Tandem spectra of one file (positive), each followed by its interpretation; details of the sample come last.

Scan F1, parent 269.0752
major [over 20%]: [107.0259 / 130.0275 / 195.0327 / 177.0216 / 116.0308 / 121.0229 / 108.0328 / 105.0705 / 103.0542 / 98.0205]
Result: By mass alone: 105.0705 C8H9+, 103.0542 C8H7+. It comes off at 3.0 min.

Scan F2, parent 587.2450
major [over 20%]: [341.1497 / 389.1718 [C20H25N2O6+] / 551.2224 [C26H35N2O11+ (loss of 2 H2O)] / 407.1805 [C20H27N2O7+] / 264.1242 [C14H18NO4+] / 263.1392 [C14H19N2O3+]]
moderate [5 to 20%]: [342.1519 / 371.1617 / 569.2362 [C26H37N2O12+ (loss of H2O)] / 247.1186 [C11H19O6+]]
Result: Best ion formula, uncertain: C26H39N2O13+. It comes off at 3.1 min.

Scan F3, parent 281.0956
major [over 20%]: [120.0812 [C8H10N+] / 88.0214 [C3H6NS+] / 132.0806 [C9H10N+]]
moderate [5 to 20%]: [166.0872 [C9H12NO2+] / 121.0828 / 103.0541 [C8H7+] / 131.0488 [C9H7O+]]
minor [up to 5%]: [190.0685 [C11H12NS+ (loss of C2H5NO3)] / 171.0953 / 107.0502]
Result: [M+H]+ of C13H16N2O3S; probably 3-phenyl-2-(1,3-thiazolidine-4-carbonylamino)propanoic acid, O=C(O)C(Cc1ccccc1)NC(=O)C1CSCN1 or a near isomer. Class: Carboxylic acids and derivatives. It comes off at 3.1 min.
Possible structures for C13H16N2O3S [M+H]+ (probability): 0.72 3-phenyl-2-(1,3-thiazolidine-4-carbonylamino)propanoic acid, O=C(O)C(Cc1ccccc1)NC(=O)C1CSCN1 | 0.28 other

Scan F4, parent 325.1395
major [over 20%]: [191.0811 [C10H11N2O2+]]
moderate [5 to 20%]: [173.0719 [C10H9N2O+] / 192.0844 / 175.0860 [C10H11N2O+] / 147.0909 [C9H11N2+]]
minor [up to 5%]: [215.1236 / 120.0827 / 307.1276 / 145.0737 / 325.1434 [C15H21N2O6+ (precursor)]]
Result: Likely Quinoxalinedione + 2Methyl +, Cc1cc2[nH]c(=O)c(=O)n(CC(O)C(O)C(O)CO)c2cc1C (C15H20N2O6, [M+H]+). Class: Diazanaphthalenes. It comes off at 3.2 min.
Possible structures for C15H20N2O6 [M+H]+ (probability): 0.78 Quinoxalinedione + 2Methyl +, Cc1cc2[nH]c(=O)c(=O)n(CC(O)C(O)C(O)CO)c2cc1C | 0.05 Cc1cc2[nH]c(=O)c(=O)[nH]c2c(CC(O)C(O)C(O)CO)c1C | 0.17 other

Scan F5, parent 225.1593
major [over 20%]: [225.1593 [C12H21N2O2+ (precursor)] / 111.0919 [C6H11N2+]]
moderate [5 to 20%]: [105.0691 [C8H9+] / 110.0849 / 137.1128]
minor [up to 5%]: [109.0765 [C6H9N2+] / 103.0521 / 119.0843 / 149.0934 / 124.1012]
Result: Best ion formula, uncertain: C12H21N2O2+. This scan alone may not settle the call. It comes off at 3.4 min.
Possible structures for C12H20N2O2 [M+H]+ (probability): 0.27 8-(1-methylimidazol-2-yl)octanoic acid, Cn1ccnc1CCCCCCCC(=O)O | 0.73 other

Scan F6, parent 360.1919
major [over 20%]: [213.1233 [C10H17N2O3+] / 120.0810 [C8H10N+] / 116.0714 [C5H10NO2+] / 70.0662]
moderate [5 to 20%]: [217.1340 [C13H17N2O+] / 214.1268 / 245.1302]
minor [up to 5%]: [121.0847 / 98.0598]
Result: [M+H]+ of C19H25N3O4; probably Phe-Pro-Pro, NC(Cc1ccccc1)C(=O)N1CCCC1C(=O)N1CCCC1C(=O)O or a near isomer. Class: Polypeptides. It comes off at 3.5 min.
Possible structures for C19H25N3O4 [M+H]+ (probability): 0.73 Phe-Pro-Pro, NC(Cc1ccccc1)C(=O)N1CCCC1C(=O)N1CCCC1C(=O)O | 0.27 other

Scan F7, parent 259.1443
major [over 20%]: [259.1440 [C15H19N2O2+ (precursor)] / 111.0916 [C6H11N2+] / 103.0555 / 107.0484 [C7H7O+]]
moderate [5 to 20%]: [168.0868 / 131.0489 [C9H7O+] / 79.0560 / 124.0986 / 109.0751 / 85.0287 [C4H5O2+]]
Result: C15H19N2O2+; most likely C15H18N2O2 as [M+H]+. No structure assigned. This scan alone may not settle the call. It comes off at 3.6 min.
Possible structures for C15H18N2O2 [M+H]+ (probability): 0.26 CCCC1NC(C(=O)O)Cc2c1[nH]c1ccccc21 | 0.08 CCC1(C)NC(C(=O)O)Cc2c1[nH]c1ccccc21 | 0.05 CC(C)C1NC(C(=O)O)Cc2c1[nH]c1ccccc21 | 0.61 other

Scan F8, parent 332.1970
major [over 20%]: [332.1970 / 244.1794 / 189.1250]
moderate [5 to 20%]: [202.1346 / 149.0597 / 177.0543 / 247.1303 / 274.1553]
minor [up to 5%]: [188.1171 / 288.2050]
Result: The ion is C18H26N3O3+. This scan alone may not settle the call. It comes off at 4.2 min.

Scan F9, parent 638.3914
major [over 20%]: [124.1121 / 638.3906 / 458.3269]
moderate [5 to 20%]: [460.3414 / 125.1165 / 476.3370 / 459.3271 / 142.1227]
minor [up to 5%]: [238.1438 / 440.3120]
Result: Mass differences fit C6H12O6 to 458.3269. By mass alone: 142.1227 C8H16NO+, 124.1121 C8H14N+. It comes off at 4.3 min.

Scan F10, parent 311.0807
major [over 20%]: [156.0768 [C6H10N3O2+] / 156.0114 [C6H6NO2S+] / 108.0444 [C6H6NO+]]
moderate [5 to 20%]: [311.0805 [C12H15N4O4S+ (precursor)] / 92.0497 [C6H6N+] / 245.1033 [C12H13N4O2+ (loss of H2O2S)] / 154.0614 [C6H8N3O2+] / 155.0689 / 218.0225 [C6H8N3O4S+ (loss of C6H7N)] / 173.0582]
Result: Likely Sulfadimethoxine, COc1cc(NS(=O)(=O)c2ccc(N)cc2)nc(OC)n1 (C12H14N4O4S, [M+H]+). Class: Benzene and substituted derivatives. It comes off at 4.4 min.
Possible structures for C12H14N4O4S [M+H]+ (probability): 0.79 Sulfadimethoxine, COc1cc(NS(=O)(=O)c2ccc(N)cc2)nc(OC)n1 | 0.09 sulphamoprine, COc1cc(OC)nc(NS(=O)(=O)c2ccc(N)cc2)n1 | 0.05 Sulfadoxine, COc1ncnc(NS(=O)(=O)c2ccc(N)cc2)c1OC | 0.07 other

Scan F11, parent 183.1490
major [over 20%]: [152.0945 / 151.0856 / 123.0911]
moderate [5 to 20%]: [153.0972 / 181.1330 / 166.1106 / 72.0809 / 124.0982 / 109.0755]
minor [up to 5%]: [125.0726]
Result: Best ion formula, uncertain: C10H19N2O+. It comes off at 4.4 min.

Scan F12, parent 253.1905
major [over 20%]: [123.0915 [C7H11N2+] / 122.0970 [C8H12N+] / 222.1605 / 139.1222 [C8H15N2+] / 138.1148 / 253.1910 [C14H25N2O2+ (precursor)] / 137.1067 [C8H13N2+]]
moderate [5 to 20%]: [151.1232 [C9H15N2+] / 236.1724 / 165.1376]
Result: Best ion formula, uncertain: C14H25N2O2+. This scan alone may not settle the call. It comes off at 4.4 min.

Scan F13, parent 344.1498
major [over 20%]: [177.0548 [C10H9O3+] / 145.0283 [C9H5O2+] / 151.0757 [C9H11O2+]]
moderate [5 to 20%]: [117.0325 / 258.1959 / 149.0594 [C9H9O2+] / 189.1262 / 202.1333 / 247.1299 / 119.0483 [C8H7O+]]
Result: The ion is C19H22NO5+. Class: Cinnamic acids and derivatives. This scan alone may not settle the call. It comes off at 4.5 min.

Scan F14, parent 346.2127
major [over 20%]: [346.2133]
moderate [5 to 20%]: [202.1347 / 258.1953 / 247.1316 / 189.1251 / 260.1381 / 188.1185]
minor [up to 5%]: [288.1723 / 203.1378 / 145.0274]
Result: The ion is C19H28N3O3+. This scan alone may not settle the call. It comes off at 4.6 min.

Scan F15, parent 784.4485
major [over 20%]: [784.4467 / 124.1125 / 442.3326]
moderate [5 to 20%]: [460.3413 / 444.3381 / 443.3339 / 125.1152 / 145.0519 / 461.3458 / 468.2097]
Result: Mass differences fit C12H20O10 to 460.3413. By mass alone: 124.1125 C8H14N+. It comes off at 4.7 min.

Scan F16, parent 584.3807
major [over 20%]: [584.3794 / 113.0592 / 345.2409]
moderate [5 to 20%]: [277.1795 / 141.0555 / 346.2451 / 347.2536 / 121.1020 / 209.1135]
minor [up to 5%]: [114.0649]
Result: By mass alone: 141.0555 C7H9O3+, 121.1020 C9H13+. It comes off at 4.7 min.

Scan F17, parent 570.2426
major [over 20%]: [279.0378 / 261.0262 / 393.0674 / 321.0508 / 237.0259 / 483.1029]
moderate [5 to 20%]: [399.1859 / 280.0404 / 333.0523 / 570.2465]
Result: No annotation. It comes off at 4.8 min.

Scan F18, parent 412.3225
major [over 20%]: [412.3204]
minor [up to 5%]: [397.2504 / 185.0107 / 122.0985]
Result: Best ion formula, uncertain: C27H42NO2+. This scan alone may not settle the call. It comes off at 4.8 min.

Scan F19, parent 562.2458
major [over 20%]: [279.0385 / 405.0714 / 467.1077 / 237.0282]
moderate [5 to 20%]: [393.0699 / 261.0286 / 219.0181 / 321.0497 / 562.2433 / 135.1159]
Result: Unknown. It comes off at 5.0 min.

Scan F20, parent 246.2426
major [over 20%]: [246.2429 [C14H32NO2+ (precursor)] / 228.2318 [C14H30NO+ (loss of H2O)]]
moderate [5 to 20%]: [106.0434 / 70.0652 [C4H8N+] / 102.0924 [C5H12NO+] / 106.0875 / 88.0763 [C4H10NO+] / 164.0800 / 179.1053 / 202.2219]
Result: C14H32NO2+; most likely C14H31NO2 as [M+H]+. No structure assigned. This scan alone may not settle the call. It comes off at 5.1 min.
Possible structures (probability): 0.18 Myristic acid, CCCCCCCCCCCCCC(=O)O as [M+NH4]+ | 0.10 2-[decyl(2-hydroxyethyl)amino]ethanol, CCCCCCCCCCN(CCO)CCO as [M+H]+ | 0.72 other

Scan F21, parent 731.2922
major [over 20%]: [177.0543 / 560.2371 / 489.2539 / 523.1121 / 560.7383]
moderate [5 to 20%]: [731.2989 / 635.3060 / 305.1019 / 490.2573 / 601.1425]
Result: No annotation. It comes off at 5.1 min.

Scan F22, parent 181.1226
major [over 20%]: [107.0861 [C8H11+ (loss of C3H6O2)] / 135.1167 [C10H15+ (loss of CH2O2)] / 121.1019 [C9H13+ (loss of C2H4O2)] / 93.0698 [C7H9+ (loss of C4H8O2)] / 163.1122 [C11H15O+ (loss of H2O)] / 105.0706 [C8H9+ (loss of C3H8O2)] / 91.0544 [C7H7+ (loss of C4H10O2)] / 181.1225 [C11H17O2+ (precursor)] / 145.1011 [C11H13+ (loss of 2 H2O)] / 95.0859 [C7H11+ (loss of C4H6O2)]]
Result: Likely Dihydroactinidiolide, CC1(C)CCCC2(C)OC(=O)C=C12 (C11H16O2, [M+H]+). Class: Benzofurans. It comes off at 5.2 min.
Possible structures for C11H16O2 [M+H]+ (probability): 0.80 Dihydroactinidiolide, CC1(C)CCCC2(C)OC(=O)C=C12 | 0.20 other

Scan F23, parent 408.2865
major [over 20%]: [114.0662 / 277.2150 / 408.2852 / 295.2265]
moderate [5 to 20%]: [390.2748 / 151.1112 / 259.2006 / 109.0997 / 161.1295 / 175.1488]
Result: Mass differences fit H2O to 390.2748. Ranked ion formulas (unconfirmed): C22H38N3O4+ (80% of fragment height). Top candidate: [M+H]+ of C22H37N3O4. Under C22H38N3O4+: main product ions: 390.2748 C22H36N3O3+, 295.2265 C18H31O3+, 175.1488 C13H19+, 161.1295 C7H17N2O2+, 151.1112 C10H15O+, 114.0662 C4H8N3O+. It comes off at 5.4 min.

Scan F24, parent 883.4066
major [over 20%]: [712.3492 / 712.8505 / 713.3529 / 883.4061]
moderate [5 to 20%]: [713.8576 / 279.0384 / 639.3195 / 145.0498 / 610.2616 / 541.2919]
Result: By mass alone: 145.0498 C6H9O4+. It comes off at 5.4 min.

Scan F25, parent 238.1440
major [over 20%]: [178.1228 [C11H16NO+ (loss of C2H4O2)] / 136.1117 [C9H14N+] / 148.0758 [C9H10NO+ (loss of C4H10O2)]]
moderate [5 to 20%]: [179.1261 / 238.1453 [C13H20NO3+ (precursor)] / 109.0647 [C7H9O+] / 119.0854 [C9H11+] / 150.1282 [C10H16N+ (loss of C3H4O3)]]
minor [up to 5%]: [137.0954 [C9H13O+] / 108.0810]
Result: C13H20NO3+; most likely C13H19NO3 as [M+H]+. No structure assigned. It comes off at 5.4 min.

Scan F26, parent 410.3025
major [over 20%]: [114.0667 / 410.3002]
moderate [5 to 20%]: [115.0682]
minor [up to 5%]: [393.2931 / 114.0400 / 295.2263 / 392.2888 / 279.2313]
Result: Ranked ion formulas (unconfirmed): C22H40N3O4+ (61% of fragment height). Top candidate: [M+H]+ of C22H39N3O4. Under C22H40N3O4+: fragments: 295.2263 C18H31O3+, 114.0667 C4H8N3O+. It comes off at 5.6 min.

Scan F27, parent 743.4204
major [over 20%]: [271.2415 [C20H31+] / 129.0547 [C6H9O3+] / 417.3004 [C26H41O4+] / 147.0661 [C6H11O4+] / 85.0288 [C4H5O2+] / 149.1317 [C11H17+] / 269.2241 / 272.2450 / 135.1152 / 161.1324 [C12H17+]]
Result: C38H63O14+; most likely C38H62O14 as [M+H]+. No structure assigned. Class: Prenol lipids. It comes off at 5.7 min.

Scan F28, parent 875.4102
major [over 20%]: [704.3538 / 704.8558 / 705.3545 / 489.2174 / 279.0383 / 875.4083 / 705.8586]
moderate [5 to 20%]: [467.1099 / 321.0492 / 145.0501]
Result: No confident match or formula. It comes off at 5.9 min.

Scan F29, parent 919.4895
major [over 20%]: [433.3315 [C27H45O4+] / 163.0600 [C6H11O5+] / 415.3211 [C27H43O3+] / 145.0495 [C6H9O4+] / 434.3338 / 289.2160 [C19H29O2+] / 416.3242]
moderate [5 to 20%]: [127.0394 [C6H7O3+] / 325.1133 [C12H21O10+] / 271.2061 [C19H27O+]]
Result: [M+H]+ of C45H74O19; a weak lead is CC1CCC2(OC1)OC1CC3C4CCC5CC(OC6OC(CO)C(OC7OC(CO)C(O)C(O)C7O)C(O)C6OC6OC(CO)C(O)C(O)C6O)C(O)CC5(C)C4CCC3(C)C1C2C or something close to it. Class: Steroids and steroid derivatives. It comes off at 6.1 min.
Possible structures for C45H74O19 [M+H]+ (probability): 0.04 CC1=C(CCC(C)COC2OC(CO)C(O)C(O)C2O)OC2CC3C4CCC5CC(OC6OC(CO)C(O)C(O)C6OC6OC(CO)C(O)C(O)C6O)C(O)CC5(C)C4CCC3(C)C12 | 0.04 CC1CCC2(OC1)OC1CC3C4CCC5CC(OC6OC(CO)C(O)C(OC7OC(CO)C(O)C(O)C7OC7OC(CO)C(O)C(O)C7O)C6O)C(O)CC5(C)C4CCC3(C)C1C2C | 0.03 CC1CCC2(OC1)OC1CC3C4CCC5CC(OC6OC(CO)C(OC7OC(CO)C(O)C(O)C7O)C(O)C6OC6OC(CO)C(O)C(O)C6O)C(O)CC5(C)C4CCC3(C)C1C2C | 0.89 other

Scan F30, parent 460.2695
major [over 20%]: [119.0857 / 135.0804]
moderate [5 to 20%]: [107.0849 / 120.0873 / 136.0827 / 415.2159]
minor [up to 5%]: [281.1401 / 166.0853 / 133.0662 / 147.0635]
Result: By mass alone: 135.0804 C9H11O+, 119.0857 C9H11+, 107.0849 C8H11+. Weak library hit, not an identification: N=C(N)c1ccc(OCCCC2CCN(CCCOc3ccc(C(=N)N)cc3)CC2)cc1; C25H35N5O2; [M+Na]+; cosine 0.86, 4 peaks. It comes off at 6.3 min.

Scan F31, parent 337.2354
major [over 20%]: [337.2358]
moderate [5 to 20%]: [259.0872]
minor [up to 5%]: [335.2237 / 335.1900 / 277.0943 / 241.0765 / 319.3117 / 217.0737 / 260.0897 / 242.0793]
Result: Best ion formula, uncertain: C18H34NaO4+. This scan alone may not settle the call. It comes off at 6.4 min.

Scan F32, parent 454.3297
major [over 20%]: [184.0737 [C5H15NO4P+] / 104.1076 [C5H14NO+] / 454.3297 [C22H49NO6P+ (precursor)] / 124.9999 [C2H6O4P+]]
moderate [5 to 20%]: [86.0969 [C5H12N+] / 105.1105 / 185.0780]
Result: Probably LPC O-14:0, C22H48NO6P, as [M+H]+. It comes off at 6.6 min.

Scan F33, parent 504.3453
major [over 20%]: [184.0735 [C5H15NO4P+] / 504.3451 [C26H51NO6P+ (precursor)] / 104.1075 [C5H14NO+] / 124.9995 [C2H6O4P+]]
moderate [5 to 20%]: [86.0972 [C5H12N+] / 330.2794 / 105.1105]
minor [up to 5%]: [185.0712 / 166.0562 / 109.1023]
Result: Tentatively the lipid LPC O-18:3 (C26H50NO6P, [M+H]+). It comes off at 6.6 min.

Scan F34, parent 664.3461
major [over 20%]: [361.2724 [C23H37O3+] / 188.0920 [C8H14NO4+] / 622.0284 / 580.3050 [C30H47NO8P+ (loss of CH8O4)] / 581.3065 / 562.2964 / 362.2772 / 152.0712 [C8H10NO2+]]
moderate [5 to 20%]: [206.1006 / 122.0593 [C7H8NO+]]
Result: C31H55NO12P+; most likely C31H54NO12P as [M+H]+. No structure assigned. It comes off at 6.6 min.
Possible structures for C31H54NO12P [M+H]+ (probability): 0.13 CCCCCC=CCC=CCC=CCC=CCCCC(=O)OC(CO)COP(=O)(O)OCCNCC1(O)OCC(O)C(O)C1O (in silico) | 0.06 CCCCCC=CCC=CCC=CCC=CCCCC(=O)OCC(O)COP(=O)(O)OCCNCC1(O)OCC(O)C(O)C1O (in silico) | 0.81 other

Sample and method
Source given for the study: food metagenome
Mass spectrometer: maXis
This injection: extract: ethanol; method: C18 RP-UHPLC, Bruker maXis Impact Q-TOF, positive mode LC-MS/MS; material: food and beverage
Dataset: Global Foodomics dataset 3500
MassIVE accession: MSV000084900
